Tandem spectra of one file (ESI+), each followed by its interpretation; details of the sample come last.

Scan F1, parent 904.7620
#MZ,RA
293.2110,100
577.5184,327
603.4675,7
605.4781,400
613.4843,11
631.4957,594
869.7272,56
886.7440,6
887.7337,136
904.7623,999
Ion formula probably C55H102NO8+. RT = 9.0 min.
Assigned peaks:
904.7623: precursor
887.7337: C55H99O8+
869.7272: C55H97O7+
631.4957: C39H67O6+
605.4781: C37H65O6+
577.5184: C37H69O4+
293.2110: C18H29O3+

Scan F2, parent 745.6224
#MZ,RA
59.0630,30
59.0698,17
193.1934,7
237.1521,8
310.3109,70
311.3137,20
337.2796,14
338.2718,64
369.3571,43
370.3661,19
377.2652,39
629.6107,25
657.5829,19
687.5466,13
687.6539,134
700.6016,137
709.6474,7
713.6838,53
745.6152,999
Ion formula probably C42H86N2O6P+. (p = 0.66). RT = 9.1 min.
Assigned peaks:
745.6152: precursor
700.6016: C41H83NO5P+
687.5466: C38H76N2O6P+
370.3661: C23H48NO2+
310.3109: C20H40NO+

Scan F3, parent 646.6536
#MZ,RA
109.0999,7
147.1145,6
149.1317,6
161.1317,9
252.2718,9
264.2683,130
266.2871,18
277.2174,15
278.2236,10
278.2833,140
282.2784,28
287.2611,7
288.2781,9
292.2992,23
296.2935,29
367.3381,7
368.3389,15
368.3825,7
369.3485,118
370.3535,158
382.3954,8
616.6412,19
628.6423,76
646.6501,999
Composition C43H84NO2+; not identified further. (p = 0.97). RT = 9.1 min.
Assigned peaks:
646.6501: precursor
628.6423: C43H82NO+
616.6412: C42H82NO+
296.2935: C19H38NO+
292.2992: C20H38N+
282.2784: C18H36NO+
278.2833: C19H36N+
277.2174: C18H29O2+
264.2683: C18H34N+
161.1317: C12H17+
109.0999: C8H13+

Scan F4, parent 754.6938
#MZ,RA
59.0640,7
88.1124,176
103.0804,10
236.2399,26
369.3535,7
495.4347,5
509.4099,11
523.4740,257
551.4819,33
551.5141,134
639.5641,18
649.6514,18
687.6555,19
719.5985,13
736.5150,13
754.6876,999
Composition C46H92NO6+; not identified further. Class: Glycerolipids. A better scan would help confirm this. (p = 0.97). RT = 9.1 min.
Assigned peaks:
754.6876: precursor
649.6514: C43H85O3+
523.4740: C33H63O4+

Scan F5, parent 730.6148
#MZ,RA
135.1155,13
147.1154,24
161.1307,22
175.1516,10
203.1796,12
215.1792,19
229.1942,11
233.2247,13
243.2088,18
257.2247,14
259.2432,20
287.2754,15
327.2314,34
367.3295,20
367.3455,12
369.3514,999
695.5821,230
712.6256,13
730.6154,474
Likely the lipid CE 22:6;O (C49H76O3, [M+NH4]+). (p = 0.85). RT = 9.2 min.
Assigned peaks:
730.6154: precursor
369.3514: C27H45+

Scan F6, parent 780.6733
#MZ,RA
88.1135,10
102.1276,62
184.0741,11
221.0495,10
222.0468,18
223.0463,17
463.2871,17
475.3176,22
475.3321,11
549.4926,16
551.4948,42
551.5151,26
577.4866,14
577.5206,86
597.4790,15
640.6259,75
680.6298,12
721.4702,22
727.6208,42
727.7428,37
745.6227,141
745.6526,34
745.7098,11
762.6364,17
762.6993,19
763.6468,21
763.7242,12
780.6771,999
Neutral losses: NH3 to 763.6468. Small ions: 102.1276 C6H16N+. RT = 9.3 min

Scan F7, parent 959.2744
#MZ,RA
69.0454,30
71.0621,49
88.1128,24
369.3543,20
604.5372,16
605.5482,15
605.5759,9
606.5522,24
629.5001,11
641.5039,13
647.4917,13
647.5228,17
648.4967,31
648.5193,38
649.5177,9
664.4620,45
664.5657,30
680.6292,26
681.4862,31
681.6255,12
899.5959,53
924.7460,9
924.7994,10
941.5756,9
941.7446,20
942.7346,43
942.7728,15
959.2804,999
Small ions: 88.1128 C5H14N+, 69.0454 C3H5N2+. RT = 9.4 min

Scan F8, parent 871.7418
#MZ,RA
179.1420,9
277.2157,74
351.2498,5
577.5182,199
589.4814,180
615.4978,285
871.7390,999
Ion formula probably C55H99O7+. RT = 9.4 min.
Assigned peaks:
871.7390: precursor
615.4978: C39H67O5+
589.4814: C37H65O5+
577.5182: C37H69O4+
277.2157: C18H29O2+

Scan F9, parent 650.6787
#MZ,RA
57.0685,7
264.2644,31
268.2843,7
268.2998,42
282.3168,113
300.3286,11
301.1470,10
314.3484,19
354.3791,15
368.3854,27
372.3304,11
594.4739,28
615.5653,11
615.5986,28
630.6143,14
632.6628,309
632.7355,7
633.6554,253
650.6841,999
Likely formula C43H87NO2 ([M+H]+, ion C43H88NO2+). A better scan would help confirm this. (p = 0.77). RT = 9.5 min.
Possible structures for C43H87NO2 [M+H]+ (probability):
CCCCCCCCCCCCCCCCCCCCCCCC(=O)NC(CC)C(O)CCCCCCCCCCCCCCC (in silico) 0.06
CCCCCCCCCCCCCCCCCCCCCCCC(=O)NC(C)C(O)CCCCCCCCCCCCCCCC (in silico) 0.05
other 0.89
Assigned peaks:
650.6841: precursor
633.6554: C43H85O2+
282.3168: C19H40N+
268.2998: C18H38N+

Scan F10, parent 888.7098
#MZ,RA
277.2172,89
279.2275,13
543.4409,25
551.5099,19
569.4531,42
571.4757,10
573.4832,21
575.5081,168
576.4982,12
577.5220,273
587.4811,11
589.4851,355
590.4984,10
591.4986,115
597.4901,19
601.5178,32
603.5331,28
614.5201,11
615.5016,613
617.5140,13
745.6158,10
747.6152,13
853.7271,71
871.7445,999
Composition C57H94NO6+; not identified further. (p = 0.98). RT = 9.5 min.
Assigned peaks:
591.4986: C37H67O5+
569.4531: C37H61O4+
277.2172: C18H29O2+

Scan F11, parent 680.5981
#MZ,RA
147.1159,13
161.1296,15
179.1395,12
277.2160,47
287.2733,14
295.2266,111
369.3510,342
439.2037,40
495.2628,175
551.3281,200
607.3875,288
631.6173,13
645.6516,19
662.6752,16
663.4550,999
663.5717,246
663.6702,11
Composition C45H78NO3+; not identified further. Another ion of the same compound would help confirm this. Much of the strong signal is not assigned to this ion. RT = 9.5 min

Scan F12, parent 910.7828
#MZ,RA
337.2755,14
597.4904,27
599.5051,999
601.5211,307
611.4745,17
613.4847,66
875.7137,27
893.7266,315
Likely formula C58H100O6 ([M+NH4]+, ion C58H104NO6+). (p = 0.78). RT = 9.6 min.
Assigned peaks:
613.4847: C39H65O5+
601.5211: C39H69O4+
599.5051: C39H67O4+

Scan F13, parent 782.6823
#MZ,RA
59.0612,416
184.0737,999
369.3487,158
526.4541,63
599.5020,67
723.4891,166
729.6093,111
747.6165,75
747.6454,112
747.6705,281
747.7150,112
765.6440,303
Neutral losses: H2O + NH3 to 747.6454. Small ions: 59.0612 C2H7N2+. RT = 9.8 min

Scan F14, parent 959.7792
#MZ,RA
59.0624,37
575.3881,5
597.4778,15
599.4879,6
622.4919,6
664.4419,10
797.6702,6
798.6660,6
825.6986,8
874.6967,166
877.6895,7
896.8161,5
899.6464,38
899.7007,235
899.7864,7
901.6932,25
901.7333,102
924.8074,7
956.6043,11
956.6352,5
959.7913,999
Ion formula probably C61H103N2O6+. Another ion of the same compound would help confirm this. (p = 0.62). RT = 9.9 min.
Assigned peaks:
901.7333: C58H97N2O5+
899.7007: C58H93NO6+•
874.6967: C56H92NO6+
597.4778: C41H61N2O+

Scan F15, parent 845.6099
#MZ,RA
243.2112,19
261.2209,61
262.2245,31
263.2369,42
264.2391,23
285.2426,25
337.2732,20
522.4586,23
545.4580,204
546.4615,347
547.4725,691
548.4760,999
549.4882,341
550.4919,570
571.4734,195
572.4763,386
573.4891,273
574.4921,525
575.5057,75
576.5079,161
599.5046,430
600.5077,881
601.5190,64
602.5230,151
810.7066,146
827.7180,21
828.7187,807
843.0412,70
Ion formula probably C50H85O10+. This spectrum alone may not be enough to confirm it. (p = 0.57). RT = 10.0 min.
Possible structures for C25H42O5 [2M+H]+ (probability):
Cholic Acid, Methyl Ester, COC(=O)CCC(C)C1CCC2C3C(O)CC4CC(O)CCC4(C)C3CC(O)C12C 0.11
other 0.89
Assigned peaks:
602.5230: C39H70O4+•
601.5190: C39H69O4+
600.5077: C39H68O4+•
599.5046: C39H67O4+
576.5079: C37H68O4+•
575.5057: C37H67O4+
574.4921: C37H66O4+•
573.4891: C37H65O4+
572.4763: C37H64O4+•
571.4734: C37H63O4+
549.4882: C35H65O4+
548.4760: C35H64O4+•
547.4725: C35H63O4+
546.4615: C35H62O4+•
545.4580: C35H61O4+
263.2369: C18H31O+
261.2209: C18H29O+

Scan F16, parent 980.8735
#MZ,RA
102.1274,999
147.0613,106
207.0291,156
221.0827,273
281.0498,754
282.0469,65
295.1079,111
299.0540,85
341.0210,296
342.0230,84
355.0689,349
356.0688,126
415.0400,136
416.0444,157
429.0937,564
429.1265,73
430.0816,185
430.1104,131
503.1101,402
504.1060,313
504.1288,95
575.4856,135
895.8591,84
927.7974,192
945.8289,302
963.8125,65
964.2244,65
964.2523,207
Neutral losses: H2O + NH3 to 945.8289. Small ions: 102.1274 C6H16N+. RT = 10.1 min

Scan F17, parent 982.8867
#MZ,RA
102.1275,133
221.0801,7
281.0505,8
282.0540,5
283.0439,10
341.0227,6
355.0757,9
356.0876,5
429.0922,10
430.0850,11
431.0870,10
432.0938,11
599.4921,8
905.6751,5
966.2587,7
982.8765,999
Ion formula probably C63H116NO6+. A better scan would help confirm this. (p = 0.75). RT = 10.3 min.
Assigned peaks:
982.8765: precursor
221.0801: C12H13O4+

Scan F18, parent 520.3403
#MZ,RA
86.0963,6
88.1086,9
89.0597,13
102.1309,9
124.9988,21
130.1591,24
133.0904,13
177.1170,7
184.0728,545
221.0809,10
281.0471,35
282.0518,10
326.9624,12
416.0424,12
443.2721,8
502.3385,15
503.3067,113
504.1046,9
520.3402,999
Likely formula C26H50NO7P ([M+H]+, ion C26H51NO7P+). (p = 0.89). RT = 10.3 min.
Assigned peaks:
520.3402: precursor
184.0728: C5H15NO4P+
130.1591: C8H20N+

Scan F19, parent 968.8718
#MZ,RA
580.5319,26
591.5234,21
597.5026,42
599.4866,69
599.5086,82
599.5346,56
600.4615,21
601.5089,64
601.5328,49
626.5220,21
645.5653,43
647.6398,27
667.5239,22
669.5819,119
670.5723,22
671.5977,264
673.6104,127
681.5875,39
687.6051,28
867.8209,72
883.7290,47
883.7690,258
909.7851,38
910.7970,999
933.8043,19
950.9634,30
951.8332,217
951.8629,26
Ion formula probably C62H114NO6+. RT = 10.8 min.
Assigned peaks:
951.8332: C62H111O6+
910.7970: C59H106O6+•
883.7690: C57H103O6+
673.6104: C44H81O4+
671.5977: C44H79O4+
669.5819: C44H77O4+
599.5346: C40H71O3+

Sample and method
Method: positive mode QTOF lipidomics
Run type: pooled QC
Title: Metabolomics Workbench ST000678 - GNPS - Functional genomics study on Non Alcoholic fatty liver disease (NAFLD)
Keywords: Metabolomics Workbench, ST000678, MS analysis
